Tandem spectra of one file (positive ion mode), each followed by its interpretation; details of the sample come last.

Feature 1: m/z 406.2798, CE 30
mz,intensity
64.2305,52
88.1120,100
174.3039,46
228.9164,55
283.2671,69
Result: Tentative composition C20H40NO7+. This scan alone may not settle the call. Much of the strong signal is not assigned to this ion. The spectrum may be mixed. tR 1598 s.

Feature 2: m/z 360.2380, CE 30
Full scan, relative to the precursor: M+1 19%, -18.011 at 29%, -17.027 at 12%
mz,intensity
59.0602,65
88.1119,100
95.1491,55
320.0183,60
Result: Tentative composition C18H34NO6+. This scan alone may not settle the call. Much of the strong signal is not assigned to this ion. tR 1598 s.

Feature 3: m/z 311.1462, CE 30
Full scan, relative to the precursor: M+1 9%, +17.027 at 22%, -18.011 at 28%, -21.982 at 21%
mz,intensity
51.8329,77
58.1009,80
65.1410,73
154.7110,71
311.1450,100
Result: Tentative composition C14H24NaO6+. This scan alone may not settle the call. Much of the strong signal is not assigned to this ion. tR 1598 s.

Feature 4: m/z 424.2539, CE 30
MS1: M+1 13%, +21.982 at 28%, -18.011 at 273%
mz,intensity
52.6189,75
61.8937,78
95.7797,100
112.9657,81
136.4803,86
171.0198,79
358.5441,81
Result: Tentative composition C19H38NO9+. This ion alone may not settle the call. Much of the strong signal is not assigned to this ion. tR 1597 s.

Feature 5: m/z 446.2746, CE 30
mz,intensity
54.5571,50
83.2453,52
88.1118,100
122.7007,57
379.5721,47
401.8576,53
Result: Tentative composition C22H40NO8+. This ion alone may not settle the call. Much of the strong signal is not assigned to this ion. The spectrum may be mixed. tR 1598 s.

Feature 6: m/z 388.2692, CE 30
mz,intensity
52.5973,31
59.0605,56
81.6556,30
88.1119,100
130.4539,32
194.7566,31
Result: Tentative composition C20H38NO6+. This scan alone may not settle the call. Much of the strong signal is not assigned to this ion. The spectrum may be mixed. tR 1597 s.

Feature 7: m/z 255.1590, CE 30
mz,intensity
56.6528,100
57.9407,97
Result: Tentative composition C14H23O4+. This scan alone may not settle the call. Much of the strong signal is not assigned to this ion. The spectrum may be mixed. tR 1596 s.

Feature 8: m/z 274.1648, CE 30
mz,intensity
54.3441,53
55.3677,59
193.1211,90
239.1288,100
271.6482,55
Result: The ion is C13H24NO5+. This scan alone may not settle the call. The spectrum may be mixed. tR 1597 s.

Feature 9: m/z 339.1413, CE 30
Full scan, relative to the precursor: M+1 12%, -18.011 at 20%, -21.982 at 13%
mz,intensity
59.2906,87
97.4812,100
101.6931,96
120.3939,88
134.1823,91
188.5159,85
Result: Tentative composition C15H24NaO7+. This scan alone may not settle the call. Much of the strong signal is not assigned to this ion. tR 1598 s.

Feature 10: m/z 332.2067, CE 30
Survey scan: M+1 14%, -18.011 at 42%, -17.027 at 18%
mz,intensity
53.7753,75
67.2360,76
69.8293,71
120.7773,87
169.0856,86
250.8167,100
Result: Tentative composition C16H30NO6+. This scan alone may not settle the call. Much of the strong signal is not assigned to this ion. tR 1598 s.

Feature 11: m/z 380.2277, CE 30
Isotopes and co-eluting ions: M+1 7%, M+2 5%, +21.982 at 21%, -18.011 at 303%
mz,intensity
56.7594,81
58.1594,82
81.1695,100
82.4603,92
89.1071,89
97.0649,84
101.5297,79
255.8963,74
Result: The ion is C17H34NO8+. This scan alone may not settle the call. Much of the strong signal is not assigned to this ion. tR 1597 s.

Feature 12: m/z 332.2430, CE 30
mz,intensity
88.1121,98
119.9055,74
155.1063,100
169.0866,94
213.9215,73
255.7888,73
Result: Tentative composition C17H34NO5+. This scan alone may not settle the call. The spectrum may be mixed. tR 1597 s.

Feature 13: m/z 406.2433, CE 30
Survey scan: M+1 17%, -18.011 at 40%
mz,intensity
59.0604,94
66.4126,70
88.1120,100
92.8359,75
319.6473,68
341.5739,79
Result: Tentative composition C19H36NO8+. This scan alone may not settle the call. Much of the strong signal is not assigned to this ion. tR 1597 s.

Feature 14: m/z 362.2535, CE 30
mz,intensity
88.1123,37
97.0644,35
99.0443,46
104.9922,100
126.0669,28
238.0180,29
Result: Tentative composition C18H36NO6+. This scan alone may not settle the call. Confidence 0.73. The spectrum may be mixed. tR 1597 s.
Peaks: 88.1123 C5H14N+; 97.0644 C6H9O+; 99.0443 C5H7O2+

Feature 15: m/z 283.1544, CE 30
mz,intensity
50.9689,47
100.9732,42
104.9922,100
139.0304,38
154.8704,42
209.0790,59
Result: The ion is C15H23O5+. Possibly formed in the source. Much of the strong signal is not assigned to this ion. The spectrum may be mixed. tR 1597 s.

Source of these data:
Sample origin: Caenorhabditis elegans
Instrument: Thermo Orbitrap ID-X Tribrid
Run details: medium: NGM plates with OP50, 51 mM NaCl; method: positive mode lipidomics, C18; time: day 1 adult; material: whole worms (day 1 adults); genotype: osm-8(dr170) ptr-23(dr180) double mutant; sample source: C.Elegans tissue
Project: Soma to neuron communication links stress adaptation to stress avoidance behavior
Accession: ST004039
